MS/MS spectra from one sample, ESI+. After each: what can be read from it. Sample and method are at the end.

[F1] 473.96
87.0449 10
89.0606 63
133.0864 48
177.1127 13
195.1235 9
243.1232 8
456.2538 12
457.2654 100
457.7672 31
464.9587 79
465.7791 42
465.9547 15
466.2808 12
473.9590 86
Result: Reads as inorganic or metal-containing ion. A better scan would help confirm this. (p = 0.76). Retention time: 1.6 min.

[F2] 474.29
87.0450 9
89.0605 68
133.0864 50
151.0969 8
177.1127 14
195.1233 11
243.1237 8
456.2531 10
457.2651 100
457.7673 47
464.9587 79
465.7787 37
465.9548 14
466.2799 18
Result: Low-mass fragments fit 133.0864 C6H13O3+, 89.0605 C4H9O2+, 87.0450 C4H7O2+. Retention time: 1.5 min.

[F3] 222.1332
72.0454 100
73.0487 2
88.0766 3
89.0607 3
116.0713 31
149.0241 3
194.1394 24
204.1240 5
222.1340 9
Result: Low-mass fragments fit 116.0713 C5H10NO2+. Retention time: 1.6 min.

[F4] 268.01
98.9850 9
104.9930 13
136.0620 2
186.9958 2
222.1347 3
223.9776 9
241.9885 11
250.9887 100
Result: Reads as inorganic or metal-containing ion. (p = 0.80). Retention time: 1.7 min.

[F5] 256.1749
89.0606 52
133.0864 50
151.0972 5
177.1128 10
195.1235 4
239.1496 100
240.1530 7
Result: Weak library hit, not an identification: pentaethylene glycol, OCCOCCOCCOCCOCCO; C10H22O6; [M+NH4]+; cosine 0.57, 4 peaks. Retention time: 1.6 min.

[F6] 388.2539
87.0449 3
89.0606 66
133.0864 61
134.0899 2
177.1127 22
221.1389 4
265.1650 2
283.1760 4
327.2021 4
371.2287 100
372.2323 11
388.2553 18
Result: Low-mass fragments fit 133.0864 C6H13O3+, 89.0606 C4H9O2+. Retention time: 1.5 min.

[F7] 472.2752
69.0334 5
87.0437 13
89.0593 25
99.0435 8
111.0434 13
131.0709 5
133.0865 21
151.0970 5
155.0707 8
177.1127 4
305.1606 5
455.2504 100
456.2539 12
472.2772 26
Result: Low-mass fragments fit 155.0707 C8H11O3+, 133.0865 C6H13O3+, 89.0593 C4H9O2+, 87.0437 C4H7O2+. Retention time: 1.5 min.

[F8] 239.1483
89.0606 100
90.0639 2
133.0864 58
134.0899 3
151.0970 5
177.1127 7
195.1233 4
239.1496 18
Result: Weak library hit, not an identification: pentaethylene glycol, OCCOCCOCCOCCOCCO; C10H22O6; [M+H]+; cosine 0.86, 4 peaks. Low-mass fragments fit 133.0864 C6H13O3+, 89.0606 C4H9O2+. Retention time: 1.6 min.

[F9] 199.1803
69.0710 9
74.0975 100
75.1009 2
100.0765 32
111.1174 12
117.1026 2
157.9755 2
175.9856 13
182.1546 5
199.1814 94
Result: Low-mass fragments fit 111.1174 C8H15+, 100.0765 C5H10NO+. Retention time: 1.7 min.

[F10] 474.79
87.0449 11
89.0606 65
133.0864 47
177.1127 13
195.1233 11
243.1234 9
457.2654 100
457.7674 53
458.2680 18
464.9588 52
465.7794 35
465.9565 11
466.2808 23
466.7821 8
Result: Low-mass fragments fit 133.0864 C6H13O3+, 89.0606 C4H9O2+, 87.0449 C4H7O2+. Retention time: 1.6 min.

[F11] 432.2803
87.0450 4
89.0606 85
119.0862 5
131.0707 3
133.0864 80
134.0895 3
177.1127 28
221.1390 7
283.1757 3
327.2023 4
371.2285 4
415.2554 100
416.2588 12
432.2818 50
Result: Low-mass fragments fit 133.0864 C6H13O3+, 119.0862 C9H11+, 89.0606 C4H9O2+. Retention time: 1.5 min.

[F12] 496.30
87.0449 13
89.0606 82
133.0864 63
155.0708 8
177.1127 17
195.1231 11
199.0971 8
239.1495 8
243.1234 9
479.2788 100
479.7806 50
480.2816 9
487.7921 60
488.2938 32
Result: Low-mass fragments fit 155.0708 C8H11O3+, 133.0864 C6H13O3+, 89.0606 C4H9O2+, 87.0449 C4H7O2+. Retention time: 1.5 min.

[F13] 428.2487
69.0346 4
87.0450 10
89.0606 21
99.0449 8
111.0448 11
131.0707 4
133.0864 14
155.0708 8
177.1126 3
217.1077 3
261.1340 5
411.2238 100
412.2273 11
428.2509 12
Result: Low-mass fragments fit 155.0708 C8H11O3+, 133.0864 C6H13O3+, 111.0448 C6H7O2+, 99.0449 C5H7O2+, 89.0606 C4H9O2+, 87.0450 C4H7O2+. Retention time: 1.5 min.

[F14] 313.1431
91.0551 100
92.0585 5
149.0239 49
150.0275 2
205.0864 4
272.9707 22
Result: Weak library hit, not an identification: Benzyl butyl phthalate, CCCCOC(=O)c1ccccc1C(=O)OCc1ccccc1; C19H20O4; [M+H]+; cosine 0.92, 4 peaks. Low-mass fragments fit 91.0551 C7H7+. Retention time: 1.7 min.

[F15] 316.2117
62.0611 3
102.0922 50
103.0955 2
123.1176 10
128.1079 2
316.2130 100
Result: Low-mass fragments fit 123.1176 C9H15+, 102.0922 C5H12NO+. Retention time: 1.7 min.

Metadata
Instrument: Q Exactive
Preparation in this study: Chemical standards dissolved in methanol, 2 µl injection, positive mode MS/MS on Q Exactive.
Extract: methanol
Run type: standard
Method: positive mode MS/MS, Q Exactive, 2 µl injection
Material: chemical standards of root exudate compounds
Dataset: Library of exudate compounds
